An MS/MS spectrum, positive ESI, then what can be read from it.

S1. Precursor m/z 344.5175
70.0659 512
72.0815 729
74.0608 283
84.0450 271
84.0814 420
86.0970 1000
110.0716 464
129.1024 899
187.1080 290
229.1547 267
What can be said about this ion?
Small ions: 110.0716 C5H8N3+, 86.0970 C5H12N+, 84.0814 C5H10N+, 84.0450 C4H6NO+, 74.0608 C3H8NO+, 72.0815 C4H10N+, 70.0659 C4H8N+. Often a marker: 110.0716 (histidine immonium), 86.0970 (leucine or isoleucine immonium), 84.0814 (lysine or pipecolate immonium); isomers are possible. No formula scored well. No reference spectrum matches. Observed at 474 s.

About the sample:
Source: Mus musculus
Mass spectrometer: Q-Exactive
Study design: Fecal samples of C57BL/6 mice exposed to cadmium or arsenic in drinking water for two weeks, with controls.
Time: 2 weeks exposure
Strain: C57BL/6
Medium: drinking water
Method: nanoLC Q-Exactive positive DDA
Material: feces
Study: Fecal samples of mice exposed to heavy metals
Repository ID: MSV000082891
